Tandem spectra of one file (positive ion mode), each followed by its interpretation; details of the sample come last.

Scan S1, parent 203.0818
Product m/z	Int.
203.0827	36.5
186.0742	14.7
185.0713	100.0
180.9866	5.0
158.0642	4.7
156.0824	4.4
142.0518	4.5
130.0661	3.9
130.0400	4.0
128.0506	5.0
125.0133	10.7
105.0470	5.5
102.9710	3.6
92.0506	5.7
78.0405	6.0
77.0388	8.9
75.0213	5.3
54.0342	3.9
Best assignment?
[M+H]+ of C11H10N2O2, probably Vasicinone, O=c1c2ccccc2nc2n1CCC2O. Likely class: Diazanaphthalenes. This scan alone may not settle the call. Estimated probability 0.83. RT = 10.2 min.
Assigned peaks: 77.0388 = C6H5+ phenyl | 92.0506 = C6H6N+ | 128.0506 = C9H6N+ | 185.0713 = C11H9N2O+ | 203.0827 = precursor
Structure candidates for C11H10N2O2 [M+H]+, most likely first: Vasicinone, O=c1c2ccccc2nc2n1CCC2O 83% | other 17%

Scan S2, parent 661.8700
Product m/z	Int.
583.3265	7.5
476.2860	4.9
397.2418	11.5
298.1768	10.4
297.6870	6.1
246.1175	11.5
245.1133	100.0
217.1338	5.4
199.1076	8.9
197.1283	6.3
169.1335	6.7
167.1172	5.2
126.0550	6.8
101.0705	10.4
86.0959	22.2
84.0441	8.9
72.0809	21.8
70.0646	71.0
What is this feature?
Small ions: 126.0550 C6H8NO2+, 101.0705 C4H9N2O+, 86.0959 C5H12N+, 84.0441 C4H6NO+, 72.0809 C4H10N+, 70.0646 C4H8N+. RT = 10.3 min

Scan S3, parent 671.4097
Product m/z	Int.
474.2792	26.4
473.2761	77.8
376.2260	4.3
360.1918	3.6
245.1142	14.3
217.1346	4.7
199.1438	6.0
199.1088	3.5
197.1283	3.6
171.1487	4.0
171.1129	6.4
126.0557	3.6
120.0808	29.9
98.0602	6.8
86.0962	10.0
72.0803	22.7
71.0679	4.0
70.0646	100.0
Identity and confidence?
Best ion formula, uncertain: C35H55N6O7+. Estimated probability 0.52. RT = 10.3 min.
Assigned peaks: 70.0646 = C4H8N+ | 72.0803 = C4H10N+ | 86.0962 = C5H12N+ | 98.0602 = C5H8NO+ | 120.0808 = C8H10N+ | 171.1129 = C8H15N2O2+ | 199.1438 = C10H19N2O2+ | 217.1346 = C13H17N2O+ | 473.2761 = C25H37N4O5+
Structure candidates for C35H54N6O7 [M+H]+, most likely first: CC(C)CC(NC(=O)C(Cc1ccccc1)NC(=O)C1CCCN1C(=O)C1CCCN1C(=O)C(NC(=O)C(N)C(C)C)C(C)C)C(=O)O 13% | other 87%

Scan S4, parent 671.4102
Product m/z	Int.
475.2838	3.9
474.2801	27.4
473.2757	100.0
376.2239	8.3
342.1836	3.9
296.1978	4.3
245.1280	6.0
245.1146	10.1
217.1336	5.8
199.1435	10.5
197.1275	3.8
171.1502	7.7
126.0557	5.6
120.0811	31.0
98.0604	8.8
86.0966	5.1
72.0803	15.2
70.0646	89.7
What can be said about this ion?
[M+H]+ of C35H54N6O7; a weak lead is CC(C)CC(NC(=O)C(Cc1ccccc1)NC(=O)C1CCCN1C(=O)C1CCCN1C(=O)C(NC(=O)C(N)C(C)C)C(C)C)C(=O)O or something close to it. Likely class: Polypeptides. Estimated probability 0.58. RT = 10.3 min.
Assigned peaks: 70.0646 = C4H8N+ | 72.0803 = C4H10N+ | 86.0966 = C5H12N+ | 98.0604 = C5H8NO+ | 120.0811 = C8H10N+ | 126.0557 = C6H8NO2+ | 171.1502 = C9H19N2O+ | 199.1435 = C10H19N2O2+ | 217.1336 = C13H17N2O+ | 245.1280 = C14H17N2O2+ | 296.1978 = C15H26N3O3+ | 376.2239 = C20H30N3O4+ | 473.2757 = C25H37N4O5+
Structure candidates for C35H54N6O7 [M+H]+, most likely first: CC(C)CC(NC(=O)C(Cc1ccccc1)NC(=O)C1CCCN1C(=O)C1CCCN1C(=O)C(NC(=O)C(N)C(C)C)C(C)C)C(=O)O 58% | CCC(C)C(NC(=O)C(Cc1ccccc1)NC(=O)C1CCCN1C(=O)C1CCCN1C(=O)C(NC(=O)C(N)C(C)C)C(C)C)C(=O)O (in silico) 4% | other 38%

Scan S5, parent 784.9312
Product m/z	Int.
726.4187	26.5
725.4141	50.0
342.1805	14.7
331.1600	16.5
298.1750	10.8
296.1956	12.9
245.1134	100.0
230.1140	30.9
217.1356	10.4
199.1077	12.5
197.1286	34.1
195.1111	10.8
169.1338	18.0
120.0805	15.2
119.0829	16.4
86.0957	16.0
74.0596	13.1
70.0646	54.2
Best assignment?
Small ions: 169.1338 C9H17N2O+, 120.0805 C8H10N+, 74.0596 C3H8NO+, 70.0646 C4H8N+. RT = 10.2 min

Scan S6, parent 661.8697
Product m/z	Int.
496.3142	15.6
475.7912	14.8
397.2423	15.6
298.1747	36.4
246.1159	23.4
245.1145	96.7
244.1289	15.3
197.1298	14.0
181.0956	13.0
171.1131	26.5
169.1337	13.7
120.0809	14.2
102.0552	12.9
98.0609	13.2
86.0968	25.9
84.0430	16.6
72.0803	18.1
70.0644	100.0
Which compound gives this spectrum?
Small ions: 171.1131 C8H15N2O2+, 169.1337 C9H17N2O+, 120.0809 C8H10N+, 102.0552 C4H8NO2+, 98.0609 C5H8NO+, 86.0968 C5H12N+, 72.0803 C4H10N+. RT = 10.3 min

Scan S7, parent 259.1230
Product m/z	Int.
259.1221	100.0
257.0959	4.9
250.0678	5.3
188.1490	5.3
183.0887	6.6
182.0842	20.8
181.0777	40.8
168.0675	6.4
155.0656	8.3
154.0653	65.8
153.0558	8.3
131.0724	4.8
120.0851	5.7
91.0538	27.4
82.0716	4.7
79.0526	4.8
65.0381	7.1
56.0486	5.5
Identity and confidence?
Best ion formula, uncertain: C18H15N2+. This scan alone may not settle the call. Estimated probability 0.77. RT = 10.2 min.
Assigned peaks: 56.0486 = C3H6N+ | 65.0381 = C5H5+ | 91.0538 = C7H7+ | 154.0653 = C11H8N+ | 182.0842 = C12H10N2+• | 259.1221 = precursor
Structure candidates for C18H14N2 [M+H]+, most likely first: Marinoquinoline C, c1ccc(Cc2nc3ccccc3c3cc[nH]c23)cc1 17% | other 83%

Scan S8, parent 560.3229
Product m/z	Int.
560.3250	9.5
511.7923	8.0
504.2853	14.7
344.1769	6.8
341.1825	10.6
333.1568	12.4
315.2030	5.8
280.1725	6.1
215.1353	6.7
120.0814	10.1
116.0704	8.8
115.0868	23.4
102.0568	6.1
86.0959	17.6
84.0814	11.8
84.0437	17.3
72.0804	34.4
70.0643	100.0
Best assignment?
Small ions: 120.0814 C8H10N+, 116.0704 C5H10NO2+, 115.0868 C5H11N2O+, 86.0959 C5H12N+, 84.0814 C5H10N+, 72.0804 C4H10N+. RT = 10.2 min

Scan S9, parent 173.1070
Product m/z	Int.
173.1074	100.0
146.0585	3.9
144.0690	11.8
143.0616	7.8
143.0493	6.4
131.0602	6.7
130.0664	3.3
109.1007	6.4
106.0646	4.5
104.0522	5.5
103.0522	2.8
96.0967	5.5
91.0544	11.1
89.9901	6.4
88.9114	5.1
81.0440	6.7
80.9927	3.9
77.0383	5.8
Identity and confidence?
Composition C11H13N2+; not identified further. RT = 10.3 min

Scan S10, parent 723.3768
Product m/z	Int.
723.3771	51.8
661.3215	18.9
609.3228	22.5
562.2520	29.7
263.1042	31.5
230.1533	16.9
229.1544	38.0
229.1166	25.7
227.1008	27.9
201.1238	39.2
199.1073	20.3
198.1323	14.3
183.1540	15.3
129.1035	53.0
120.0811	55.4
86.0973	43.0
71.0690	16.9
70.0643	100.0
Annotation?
Small ions: 120.0811 C8H10N+, 86.0973 C5H12N+. RT = 10.2 min

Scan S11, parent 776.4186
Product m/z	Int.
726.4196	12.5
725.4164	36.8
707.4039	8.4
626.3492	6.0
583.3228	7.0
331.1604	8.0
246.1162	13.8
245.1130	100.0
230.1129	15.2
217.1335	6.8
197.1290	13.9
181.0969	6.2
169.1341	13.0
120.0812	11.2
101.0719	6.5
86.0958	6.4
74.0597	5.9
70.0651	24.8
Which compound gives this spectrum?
Best ion formula, uncertain: C37H58N7O11+. Estimated probability 0.56. RT = 10.2 min.
Assigned peaks: 70.0651 = C4H8N+ | 74.0597 = C3H8NO+ | 86.0958 = C5H12N+ | 101.0719 = C4H9N2O+ | 120.0812 = C8H10N+ | 169.1341 = C9H17N2O+ | 181.0969 = C9H13N2O2+ | 197.1290 = C10H17N2O2+ | 217.1335 = C13H17N2O+ | 245.1130 = C10H17N2O5+ | 626.3492 = C28H48N7O9+

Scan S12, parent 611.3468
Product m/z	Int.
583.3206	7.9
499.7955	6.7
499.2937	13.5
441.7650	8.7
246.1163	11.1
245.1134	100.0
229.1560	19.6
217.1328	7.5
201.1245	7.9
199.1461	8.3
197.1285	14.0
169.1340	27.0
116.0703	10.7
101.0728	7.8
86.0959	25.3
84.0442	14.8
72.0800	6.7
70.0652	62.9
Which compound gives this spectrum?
Small ions: 169.1340 C9H17N2O+, 116.0703 C5H10NO2+, 86.0959 C5H12N+, 84.0442 C4H6NO+, 70.0652 C4H8N+. RT = 10.3 min

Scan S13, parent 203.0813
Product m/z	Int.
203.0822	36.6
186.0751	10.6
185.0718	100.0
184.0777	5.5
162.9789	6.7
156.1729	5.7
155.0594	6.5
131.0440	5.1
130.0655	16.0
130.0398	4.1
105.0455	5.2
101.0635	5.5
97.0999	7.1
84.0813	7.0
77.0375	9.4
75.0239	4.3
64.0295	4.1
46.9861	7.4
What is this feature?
[M+H]+ of C11H10N2O2, probably Vasicinone, O=c1c2ccccc2nc2n1CCC2O. Likely class: Diazanaphthalenes. This scan alone may not settle the call. Estimated probability 0.83. RT = 10.3 min.
Assigned peaks: 105.0455 = C6H5N2+ | 130.0655 = C9H8N+ | 185.0718 = C11H9N2O+ | 203.0822 = precursor
Structure candidates for C11H10N2O2 [M+H]+, most likely first: Vasicinone, O=c1c2ccccc2nc2n1CCC2O 83% | other 17%

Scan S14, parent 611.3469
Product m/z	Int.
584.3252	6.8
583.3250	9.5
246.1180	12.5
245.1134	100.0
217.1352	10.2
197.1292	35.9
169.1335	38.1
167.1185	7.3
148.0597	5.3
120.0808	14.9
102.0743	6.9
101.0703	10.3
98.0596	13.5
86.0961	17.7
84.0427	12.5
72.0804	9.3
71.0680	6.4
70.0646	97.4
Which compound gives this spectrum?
Small ions: 167.1185 C9H15N2O+, 120.0808 C8H10N+, 86.0961 C5H12N+, 72.0804 C4H10N+, 70.0646 C4H8N+. RT = 10.3 min

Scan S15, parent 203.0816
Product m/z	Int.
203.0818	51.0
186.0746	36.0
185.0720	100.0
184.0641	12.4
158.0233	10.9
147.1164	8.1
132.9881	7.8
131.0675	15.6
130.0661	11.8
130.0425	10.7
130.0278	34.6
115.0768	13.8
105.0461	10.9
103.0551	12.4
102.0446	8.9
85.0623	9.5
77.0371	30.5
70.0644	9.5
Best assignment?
[M+H]+ of C11H10N2O2; best candidate, uncertain: Vasicinone, O=c1c2ccccc2nc2n1CCC2O. Likely class: Diazanaphthalenes. Estimated probability 0.61. RT = 10.3 min.
Assigned peaks: 103.0551 = C8H7+ | 130.0425 = C9H6O+• | 130.0661 = C9H8N+ | 184.0641 = C11H8N2O+• | 185.0720 = C11H9N2O+ | 203.0818 = precursor
Structure candidates for C11H10N2O2 [M+H]+, most likely first: Vasicinone, O=c1c2ccccc2nc2n1CCC2O 61% | other 39%

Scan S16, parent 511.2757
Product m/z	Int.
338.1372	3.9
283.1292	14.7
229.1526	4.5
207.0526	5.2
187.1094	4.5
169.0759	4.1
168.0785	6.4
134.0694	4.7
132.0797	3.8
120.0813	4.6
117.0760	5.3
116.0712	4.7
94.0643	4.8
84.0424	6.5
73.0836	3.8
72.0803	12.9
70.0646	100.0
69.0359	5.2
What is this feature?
Ion C24H39N4O8+, likely [M+H]+ of C24H38N4O8; structure open. This scan alone may not settle the call. Estimated probability 0.88. RT = 10.3 min.
Assigned peaks: 70.0646 = C4H8N+ | 72.0803 = C4H10N+ | 94.0643 = C6H8N+ | 116.0712 = C5H10NO2+ | 120.0813 = C8H10N+ | 169.0759 = C11H9N2+ | 283.1292 = C13H19N2O5+

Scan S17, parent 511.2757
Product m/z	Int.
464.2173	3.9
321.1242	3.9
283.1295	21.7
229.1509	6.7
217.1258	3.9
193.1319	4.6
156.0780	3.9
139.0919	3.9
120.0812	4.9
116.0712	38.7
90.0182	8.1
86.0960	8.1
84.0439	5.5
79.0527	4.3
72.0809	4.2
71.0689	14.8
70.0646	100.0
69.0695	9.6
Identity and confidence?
Ion C24H39N4O8+, likely [M+H]+ of C24H38N4O8; structure open. This scan alone may not settle the call. Estimated probability 0.88. RT = 10.2 min.
Assigned peaks: 69.0695 = C5H9+ | 70.0646 = C4H8N+ | 72.0809 = C4H10N+ | 84.0439 = C4H6NO+ | 86.0960 = C5H12N+ | 90.0182 = C2H4NO3+ | 116.0712 = C5H10NO2+ | 120.0812 = C8H10N+ | 283.1295 = C13H19N2O5+

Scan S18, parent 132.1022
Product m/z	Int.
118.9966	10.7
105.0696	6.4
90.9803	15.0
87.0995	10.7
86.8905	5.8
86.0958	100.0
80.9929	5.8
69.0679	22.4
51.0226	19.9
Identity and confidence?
Ion C6H14NO2+, likely [M+H]+ of C6H13NO2; structure open. Likely class: Carboxylic acids and derivatives. This scan alone may not settle the call. Estimated probability 0.92. RT = 10.3 min.
Assigned peaks: 51.0226 = C4H3+ | 86.0958 = C5H12N+
Structure candidates for C6H13NO2 [M+H]+, most likely first: Isoleucine, CCC(C)C(N)C(=O)O 26% | Leucine, CC(C)CC(N)C(=O)O 7% | Norleucine, CCCCC(N)C(=O)O 6% | other 61%

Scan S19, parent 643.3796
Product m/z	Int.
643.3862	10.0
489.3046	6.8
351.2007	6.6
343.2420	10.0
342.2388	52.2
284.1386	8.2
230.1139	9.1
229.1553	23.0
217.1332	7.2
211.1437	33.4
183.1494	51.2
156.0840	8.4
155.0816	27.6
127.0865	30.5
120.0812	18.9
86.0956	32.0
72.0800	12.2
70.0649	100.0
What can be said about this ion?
[M+H]+ of C33H50N6O7; a weak lead is CCC(C)C(NC(=O)C1CCCN1C(=O)C(Cc1ccccc1)NC(=O)C1CCCN1C(=O)CN)C(=O)NC(CC(C)C)C(=O)O or something close to it. Likely class: Polypeptides. Estimated probability 0.51. RT = 10.2 min.
Assigned peaks: 70.0649 = C4H8N+ | 72.0800 = C4H10N+ | 86.0956 = C5H12N+ | 120.0812 = C8H10N+ | 127.0865 = C6H11N2O+ | 155.0816 = C7H11N2O2+ | 183.1494 = C10H19N2O+ | 211.1437 = C11H19N2O2+ | 217.1332 = C13H17N2O+ | 229.1553 = C11H21N2O3+ | 230.1139 = C9H16N3O4+ | 342.2388 = C17H32N3O4+ | 489.3046 = C21H41N6O7+ | 643.3862 = precursor
Structure candidates for C33H50N6O7 [M+H]+, most likely first: CCC(C)C(NC(=O)C(NC(=O)C1CCCN1C(=O)C(Cc1ccccc1)NC(=O)C1CCCN1C(=O)CN)C(C)CC)C(=O)O 20% | CCC(C)C(NC(=O)C1CCCN1C(=O)C(Cc1ccccc1)NC(=O)C1CCCN1C(=O)CN)C(=O)NC(CC(C)C)C(=O)O 8% | other 72%

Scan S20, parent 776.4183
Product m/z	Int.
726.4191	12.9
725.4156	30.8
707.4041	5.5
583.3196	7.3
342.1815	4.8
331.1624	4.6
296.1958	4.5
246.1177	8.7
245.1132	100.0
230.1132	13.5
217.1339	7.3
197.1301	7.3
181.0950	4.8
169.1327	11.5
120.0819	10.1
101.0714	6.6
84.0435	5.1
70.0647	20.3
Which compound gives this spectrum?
Best ion formula, uncertain: C37H58N7O11+. Estimated probability 0.56. RT = 10.2 min.
Assigned peaks: 70.0647 = C4H8N+ | 101.0714 = C4H9N2O+ | 120.0819 = C8H10N+ | 217.1339 = C13H17N2O+ | 230.1132 = C9H16N3O4+ | 245.1132 = C10H17N2O5+ | 331.1624 = C13H23N4O6+ | 342.1815 = C19H24N3O3+

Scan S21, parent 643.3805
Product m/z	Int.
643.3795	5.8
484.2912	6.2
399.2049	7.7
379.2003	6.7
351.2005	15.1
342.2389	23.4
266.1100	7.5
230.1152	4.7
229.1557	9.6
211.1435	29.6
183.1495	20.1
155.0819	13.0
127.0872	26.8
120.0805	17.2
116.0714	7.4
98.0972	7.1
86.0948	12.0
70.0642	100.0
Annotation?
Ion C33H51N6O7+, likely [M+H]+ of C33H50N6O7; structure open. Likely class: Polypeptides. Estimated probability 0.75. RT = 10.2 min.
Assigned peaks: 70.0642 = C4H8N+ | 98.0972 = C6H12N+ | 116.0714 = C5H10NO2+ | 120.0805 = C8H10N+ | 127.0872 = C6H11N2O+ | 155.0819 = C7H11N2O2+ | 183.1495 = C10H19N2O+ | 211.1435 = C11H19N2O2+ | 229.1557 = C11H21N2O3+ | 266.1100 = C7H16N5O6+ | 342.2389 = C17H32N3O4+ | 484.2912 = C26H38N5O4+ | 643.3795 = precursor
Structure candidates for C33H50N6O7 [M+H]+, most likely first: CCC(C)C(NC(=O)C1CCCN1C(=O)C(Cc1ccccc1)NC(=O)C1CCCN1C(=O)CN)C(=O)NC(CC(C)C)C(=O)O 18% | CCC(C)C(NC(=O)C(NC(=O)C1CCCN1C(=O)C(Cc1ccccc1)NC(=O)C1CCCN1C(=O)CN)C(C)CC)C(=O)O 12% | other 70%

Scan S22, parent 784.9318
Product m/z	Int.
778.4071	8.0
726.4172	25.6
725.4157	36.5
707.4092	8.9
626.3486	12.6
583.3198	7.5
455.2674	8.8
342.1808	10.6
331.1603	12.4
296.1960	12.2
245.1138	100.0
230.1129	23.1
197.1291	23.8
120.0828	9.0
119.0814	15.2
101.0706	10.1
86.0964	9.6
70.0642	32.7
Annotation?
Small ions: 119.0814 C4H11N2O2+, 101.0706 C4H9N2O+, 86.0964 C5H12N+. RT = 10.2 min

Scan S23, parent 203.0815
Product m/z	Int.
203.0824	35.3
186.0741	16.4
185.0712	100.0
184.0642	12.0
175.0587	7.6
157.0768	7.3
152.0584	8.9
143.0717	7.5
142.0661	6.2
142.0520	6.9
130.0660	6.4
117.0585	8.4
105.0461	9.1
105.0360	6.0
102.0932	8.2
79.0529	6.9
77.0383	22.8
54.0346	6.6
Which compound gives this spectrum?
[M+H]+ of C11H10N2O2; best candidate, uncertain: Vasicinone, O=c1c2ccccc2nc2n1CCC2O. Likely class: Diazanaphthalenes. Estimated probability 0.61. RT = 10.3 min.
Assigned peaks: 54.0346 = C3H4N+ | 77.0383 = C6H5+ | 130.0660 = C9H8N+ | 142.0661 = C10H8N+ | 157.0768 = C10H9N2+ | 184.0642 = C11H8N2O+• | 185.0712 = C11H9N2O+ | 203.0824 = precursor
Structure candidates for C11H10N2O2 [M+H]+, most likely first: Vasicinone, O=c1c2ccccc2nc2n1CCC2O 61% | other 39%

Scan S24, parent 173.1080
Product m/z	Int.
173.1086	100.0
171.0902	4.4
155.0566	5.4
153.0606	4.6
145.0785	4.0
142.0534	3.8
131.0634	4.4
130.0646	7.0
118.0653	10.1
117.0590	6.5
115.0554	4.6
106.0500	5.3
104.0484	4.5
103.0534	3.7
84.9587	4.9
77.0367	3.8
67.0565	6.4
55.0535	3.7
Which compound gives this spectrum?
Best ion formula, uncertain: C11H13N2+. This scan alone may not settle the call. RT = 10.3 min

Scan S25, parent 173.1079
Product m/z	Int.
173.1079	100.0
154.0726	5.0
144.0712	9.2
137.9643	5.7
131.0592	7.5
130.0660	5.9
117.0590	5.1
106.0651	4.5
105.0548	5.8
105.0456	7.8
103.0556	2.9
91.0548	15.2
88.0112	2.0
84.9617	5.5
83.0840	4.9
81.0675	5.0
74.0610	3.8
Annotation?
Composition C11H13N2+; not identified further. This scan alone may not settle the call. RT = 10.2 min

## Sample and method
Species: Pseudomonas aeruginosa
MS platform: timsTOF Pro
Run details: extract: methanol; medium: LB medium; strain: isolate Psae1837; time: grown to OD600 about 2; material: bacterial cell pellet; method: reversed-phase C18 LC-MS, ESI positive, timsTOF Pro
Project: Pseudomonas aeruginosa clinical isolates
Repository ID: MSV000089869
